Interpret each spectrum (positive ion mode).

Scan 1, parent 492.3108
81.0695 5.80 [C6H9+], 86.0732 3.11, 86.0962 41.92 [C5H12N+], 87.0999 2.36, 95.0874 5.09, 98.9850 14.33 [H4O4P+], 104.1071 27.17 [C5H14NO+], 114.0662 26.05, 118.0870 4.53 [C5H12NO2+], 118.1209 3.59
125.0003 49.22 [C2H6O4P+], 125.0725 7.30, 126.0055 3.59, 126.0554 5.28 [C6H8NO2+], 126.0762 2.36, 140.1084 2.88, 146.9803 2.84, 154.1189 4.64, 166.0611 4.27, 182.1543 2.66
184.0736 100.00 [C5H15NO4P+], 185.0759 8.76, 208.1427 2.92, 209.1296 4.83 [C9H22O3P+], 275.1777 6.77 [C14H28O3P+], 292.1997 9.77, 293.1836 3.41, 293.2056 3.74, 302.1835 6.88, 303.1906 3.52
309.2442 2.69, 343.2304 3.29, 376.2601 70.80 [C19H39NO4P+], 377.2636 15.12, 394.2664 5.01, 492.3074 16.25 [C24H47NO7P+ (precursor)]
Annotation?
C24H47NO7P+; most likely C24H46NO7P as [M+H]+. No structure assigned. Observed at 3.4 min.

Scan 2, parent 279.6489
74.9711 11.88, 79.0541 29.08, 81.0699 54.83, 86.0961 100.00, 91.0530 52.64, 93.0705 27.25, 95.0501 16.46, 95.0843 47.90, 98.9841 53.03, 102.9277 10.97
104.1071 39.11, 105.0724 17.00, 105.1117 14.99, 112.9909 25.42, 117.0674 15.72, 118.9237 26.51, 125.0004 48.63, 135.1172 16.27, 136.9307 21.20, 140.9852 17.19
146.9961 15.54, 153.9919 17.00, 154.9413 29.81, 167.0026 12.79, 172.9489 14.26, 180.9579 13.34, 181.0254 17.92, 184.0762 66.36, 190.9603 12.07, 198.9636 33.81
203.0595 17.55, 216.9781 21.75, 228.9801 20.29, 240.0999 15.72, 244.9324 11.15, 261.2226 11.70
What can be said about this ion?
Fragments with one fitting formula: 79.0541 C6H7+. Observed at 3.7 min.

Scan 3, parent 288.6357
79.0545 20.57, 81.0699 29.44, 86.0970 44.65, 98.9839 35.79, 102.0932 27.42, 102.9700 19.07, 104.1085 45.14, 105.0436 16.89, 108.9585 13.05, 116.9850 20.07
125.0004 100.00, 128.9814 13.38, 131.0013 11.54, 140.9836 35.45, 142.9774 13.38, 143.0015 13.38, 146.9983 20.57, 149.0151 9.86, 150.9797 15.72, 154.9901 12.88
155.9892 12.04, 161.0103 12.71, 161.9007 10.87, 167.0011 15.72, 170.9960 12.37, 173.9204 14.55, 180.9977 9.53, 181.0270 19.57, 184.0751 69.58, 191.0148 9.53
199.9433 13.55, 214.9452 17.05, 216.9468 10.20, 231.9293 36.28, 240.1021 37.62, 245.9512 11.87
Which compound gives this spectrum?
Fragments with one fitting formula: 86.0970 C5H12N+, 81.0699 C6H9+, 79.0545 C6H7+. Observed at 3.7 min.

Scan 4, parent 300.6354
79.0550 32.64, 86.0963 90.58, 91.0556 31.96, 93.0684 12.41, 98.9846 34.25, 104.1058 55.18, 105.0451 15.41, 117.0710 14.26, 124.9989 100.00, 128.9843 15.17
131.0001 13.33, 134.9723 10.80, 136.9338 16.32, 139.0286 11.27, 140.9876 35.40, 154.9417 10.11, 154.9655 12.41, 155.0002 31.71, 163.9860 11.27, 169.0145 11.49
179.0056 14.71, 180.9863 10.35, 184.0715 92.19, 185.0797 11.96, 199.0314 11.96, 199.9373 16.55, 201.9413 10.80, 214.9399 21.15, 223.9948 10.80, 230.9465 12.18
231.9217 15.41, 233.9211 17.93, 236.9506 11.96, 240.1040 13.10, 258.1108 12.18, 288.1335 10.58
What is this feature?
Fragments with one fitting formula: 86.0963 C5H12N+, 79.0550 C6H7+. Observed at 3.8 min.

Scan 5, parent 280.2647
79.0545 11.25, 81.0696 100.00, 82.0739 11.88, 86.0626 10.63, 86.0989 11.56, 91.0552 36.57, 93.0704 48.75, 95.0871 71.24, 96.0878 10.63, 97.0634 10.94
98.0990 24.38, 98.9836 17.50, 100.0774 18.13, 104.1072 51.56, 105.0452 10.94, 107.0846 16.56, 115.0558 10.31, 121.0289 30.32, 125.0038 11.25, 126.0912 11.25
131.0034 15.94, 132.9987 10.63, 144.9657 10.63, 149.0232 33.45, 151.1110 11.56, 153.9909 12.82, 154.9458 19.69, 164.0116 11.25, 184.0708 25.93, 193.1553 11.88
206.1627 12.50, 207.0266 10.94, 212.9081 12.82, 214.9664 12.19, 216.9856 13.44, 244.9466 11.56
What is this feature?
A weak lead: FA 18:2 amide, C18H33NO, [M+H]+. Some main peaks are unassigned, so the spectrum may be mixed. Observed at 3.8 min.

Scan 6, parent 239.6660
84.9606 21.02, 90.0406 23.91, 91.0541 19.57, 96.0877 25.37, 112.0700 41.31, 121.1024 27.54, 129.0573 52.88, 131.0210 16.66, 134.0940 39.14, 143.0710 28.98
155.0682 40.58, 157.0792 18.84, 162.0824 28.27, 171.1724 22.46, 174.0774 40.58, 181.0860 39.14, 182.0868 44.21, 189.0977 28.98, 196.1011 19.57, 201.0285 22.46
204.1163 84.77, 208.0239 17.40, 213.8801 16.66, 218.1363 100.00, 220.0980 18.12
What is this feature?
No annotation. Observed at 4.0 min.

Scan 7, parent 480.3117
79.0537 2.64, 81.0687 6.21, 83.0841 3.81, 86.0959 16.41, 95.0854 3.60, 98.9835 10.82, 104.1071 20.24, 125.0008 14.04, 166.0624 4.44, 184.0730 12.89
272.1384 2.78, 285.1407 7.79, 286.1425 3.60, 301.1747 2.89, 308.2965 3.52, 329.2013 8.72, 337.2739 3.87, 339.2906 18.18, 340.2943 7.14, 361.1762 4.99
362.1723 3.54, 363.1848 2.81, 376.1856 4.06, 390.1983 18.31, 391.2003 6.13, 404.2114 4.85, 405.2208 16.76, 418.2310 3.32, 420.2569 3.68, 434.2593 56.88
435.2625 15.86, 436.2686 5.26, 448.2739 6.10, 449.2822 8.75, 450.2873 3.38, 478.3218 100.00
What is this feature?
Composition C23H47NO7P+; not identified further. A better scan would help confirm this. Some main peaks are unassigned, so the spectrum may be mixed. Observed at 4.0 min.

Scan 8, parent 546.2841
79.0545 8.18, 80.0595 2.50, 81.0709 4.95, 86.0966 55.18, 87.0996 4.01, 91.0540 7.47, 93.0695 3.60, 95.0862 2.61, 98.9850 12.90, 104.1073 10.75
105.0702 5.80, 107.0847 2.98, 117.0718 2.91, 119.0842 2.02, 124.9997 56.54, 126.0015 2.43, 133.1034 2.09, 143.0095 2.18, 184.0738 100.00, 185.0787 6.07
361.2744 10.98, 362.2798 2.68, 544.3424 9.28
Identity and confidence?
Fragments with one fitting formula: 105.0702 C8H9+, 104.1073 C5H14NO+, 91.0540 C7H7+, 86.0966 C5H12N+, 79.0545 C6H7+. Observed at 4.1 min.

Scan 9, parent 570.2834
79.0547 22.85 [C6H7+], 81.0697 11.55 [C6H9+], 83.0851 3.22, 84.0900 2.25, 86.0972 35.57 [C5H12N+], 87.1002 4.60, 88.0391 11.60 [C3H6NO2+], 91.0536 16.36 [C7H7+], 93.0707 12.07 [C7H9+], 95.0859 11.71 [C7H11+]
98.9843 33.54 [H4O4P+], 103.0512 3.78, 104.1060 12.01 [C5H14NO+], 105.0465 4.29, 105.0684 8.80, 107.0881 4.81, 109.0994 2.71, 117.0708 7.01 [C9H9+], 119.0835 6.19, 125.0003 46.97 [C2H6O4P+]
132.0967 2.30, 133.1031 9.05, 144.9977 2.35, 145.0715 2.40, 169.1032 3.17, 184.0728 100.00 [C5H15NO4P+], 185.0761 4.81, 211.1011 2.51, 213.1633 3.48, 242.0419 2.45
311.2464 2.51, 385.2727 24.34, 386.2810 5.32 [C21H41NO3P+], 387.2887 5.98 [C25H39O3+], 495.1546 2.25, 568.3338 3.12
What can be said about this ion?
A weak lead: LPS 22:6, C28H44NO9P, [M+H]+. A better scan would help confirm this. Observed at 4.3 min.

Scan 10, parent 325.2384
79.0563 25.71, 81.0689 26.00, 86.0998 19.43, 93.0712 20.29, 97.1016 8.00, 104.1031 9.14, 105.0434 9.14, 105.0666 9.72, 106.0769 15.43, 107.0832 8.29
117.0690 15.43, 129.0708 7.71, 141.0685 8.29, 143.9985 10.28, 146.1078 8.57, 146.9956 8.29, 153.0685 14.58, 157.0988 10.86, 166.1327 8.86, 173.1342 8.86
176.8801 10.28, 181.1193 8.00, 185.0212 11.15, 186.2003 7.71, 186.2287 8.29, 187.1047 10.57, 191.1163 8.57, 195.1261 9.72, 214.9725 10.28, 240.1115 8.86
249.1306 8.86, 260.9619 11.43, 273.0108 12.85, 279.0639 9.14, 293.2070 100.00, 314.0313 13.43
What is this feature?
Tentative composition C19H33O4+. A better scan would help confirm this. Some main peaks are unassigned, so the spectrum may be mixed. Observed at 4.4 min.

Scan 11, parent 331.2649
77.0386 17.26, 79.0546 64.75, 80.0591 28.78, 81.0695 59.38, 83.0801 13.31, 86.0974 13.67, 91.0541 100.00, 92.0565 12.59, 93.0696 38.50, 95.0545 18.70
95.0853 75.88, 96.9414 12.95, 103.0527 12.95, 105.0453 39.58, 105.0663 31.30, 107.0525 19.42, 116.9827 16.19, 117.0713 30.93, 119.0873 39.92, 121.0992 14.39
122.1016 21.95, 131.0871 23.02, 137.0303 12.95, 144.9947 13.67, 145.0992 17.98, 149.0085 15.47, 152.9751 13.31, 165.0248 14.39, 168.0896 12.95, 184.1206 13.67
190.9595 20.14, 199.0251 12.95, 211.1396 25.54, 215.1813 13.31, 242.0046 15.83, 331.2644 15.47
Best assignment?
Fragments with one fitting formula: 95.0853 C7H11+, 93.0696 C7H9+, 91.0541 C7H7+, 86.0974 C5H12N+, 81.0695 C6H9+, 79.0546 C6H7+, 77.0386 C6H5+. Commonly read as 91.0541 (benzyl or tropylium), though other structures fit. Observed at 4.4 min.

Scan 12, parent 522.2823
79.0541 6.25 [C6H7+], 81.0702 11.47 [C6H9+], 83.0862 4.29 [C6H11+], 86.0969 44.21 [C5H12N+], 87.1005 3.95, 88.0396 6.98 [C3H6NO2+], 93.0713 6.59, 95.0852 6.08 [C7H11+], 98.9834 10.49 [H4O4P+], 104.1066 19.87 [C5H14NO+]
125.0000 42.43 [C2H6O4P+], 126.0020 2.89, 133.0973 2.45, 155.0083 2.38, 173.0207 2.40, 184.0740 100.00 [C5H15NO4P+], 185.0767 7.23, 337.2750 16.52 [C21H37O3+], 338.2800 3.23, 339.2910 10.00 [C21H39O3+]
520.3334 2.67
What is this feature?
A weak lead: LPS 18:2, C24H44NO9P, [M+H]+. Observed at 4.5 min.

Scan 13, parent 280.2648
79.0552 28.34 [C6H7+], 81.0704 100.00 [C6H9+], 83.0855 50.05 [C6H11+], 84.0888 5.99, 86.0610 12.95 [C4H8NO+], 91.0547 17.33 [C7H7+], 93.0692 25.90 [C7H9+], 95.0859 44.26 [C7H11+], 97.0644 10.42 [C6H9O+], 97.1016 11.34 [C7H13+]
98.0984 5.95, 100.0739 7.75, 100.1136 2.44, 105.0444 3.87, 105.0697 19.13 [C8H9+], 107.0868 7.01 [C8H11+], 109.1018 17.20 [C8H13+], 111.0803 5.72 [C7H11O+], 114.0914 8.44 [C6H12NO+], 117.0718 2.63
119.0857 6.87 [C9H11+], 121.1029 3.50, 123.1172 9.31 [C9H15+], 128.1075 5.49 [C7H14NO+], 133.1049 2.44, 137.0995 2.91, 147.1141 3.04, 149.0214 6.04, 161.1313 6.46, 163.1525 2.49
175.1482 3.46, 179.1831 2.54, 245.2291 11.85, 263.2375 16.37 [C18H31O+ (loss of NH3)], 264.2393 2.40, 280.2649 12.68 [C18H34NO+ (precursor)]
Identity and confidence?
Composition C18H34NO+; not identified further. Observed at 4.6 min.

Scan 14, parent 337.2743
79.0538 33.06 [C6H7+], 81.0703 100.00 [C6H9+], 83.0477 9.64, 83.0855 30.86 [C6H11+], 84.0778 9.37, 86.0616 9.37, 87.0475 8.26, 91.0548 24.79 [C7H7+], 93.0741 13.22, 95.0862 17.36 [C7H11+]
98.0966 8.81, 98.9854 15.15, 100.1108 8.81, 103.0534 10.19 [C8H7+], 104.0581 9.37, 105.0709 25.90 [C8H9+], 107.0841 9.64, 109.1035 8.26, 116.9704 12.67, 117.0678 9.09
118.9850 8.81, 119.0854 23.96 [C9H11+], 121.1003 11.02 [C9H13+], 133.0768 10.47, 133.1004 9.92 [C10H13+], 135.1230 12.95, 154.9929 12.40, 159.1208 8.81, 170.0085 9.37, 172.0326 9.09
177.1671 12.67, 224.0347 8.26, 237.1195 13.77, 273.1932 13.22, 280.2659 11.30, 337.2753 15.98 [C21H37O3+ (precursor)]
Which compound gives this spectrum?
Tentative composition C21H37O3+. Possibly formed in the source. Observed at 4.6 min.

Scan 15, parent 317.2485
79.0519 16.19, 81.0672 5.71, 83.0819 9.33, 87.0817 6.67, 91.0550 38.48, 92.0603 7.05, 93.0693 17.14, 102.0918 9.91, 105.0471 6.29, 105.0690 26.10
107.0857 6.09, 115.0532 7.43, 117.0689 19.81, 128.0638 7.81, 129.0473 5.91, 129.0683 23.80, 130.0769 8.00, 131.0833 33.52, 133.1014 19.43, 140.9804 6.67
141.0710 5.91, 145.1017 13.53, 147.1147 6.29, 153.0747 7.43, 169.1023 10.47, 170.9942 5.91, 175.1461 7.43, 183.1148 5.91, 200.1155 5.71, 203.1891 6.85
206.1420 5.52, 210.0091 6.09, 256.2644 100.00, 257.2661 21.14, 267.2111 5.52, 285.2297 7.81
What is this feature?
Composition C21H33O2+; not identified further. Some main peaks are unassigned, so the spectrum may be mixed. Observed at 4.7 min.

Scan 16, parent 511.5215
81.0698 4.20 [C6H9+], 88.0764 12.96 [C4H10NO+], 102.0926 6.80 [C5H12NO+], 116.1062 2.92, 121.1031 2.03, 130.1237 2.65, 172.1749 2.34, 184.0727 3.11, 256.2643 100.00 [C16H34NO+], 257.2668 19.84
Identity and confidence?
Composition C32H67N2O2+; not identified further. A better scan would help confirm this. Observed at 4.7 min.

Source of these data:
Species: Mus musculus
Mass spectrometer: maXis
Study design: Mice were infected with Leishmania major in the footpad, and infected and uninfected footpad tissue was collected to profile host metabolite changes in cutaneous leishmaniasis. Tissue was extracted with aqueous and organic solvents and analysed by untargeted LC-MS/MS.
Material: footpad tissue
Dataset: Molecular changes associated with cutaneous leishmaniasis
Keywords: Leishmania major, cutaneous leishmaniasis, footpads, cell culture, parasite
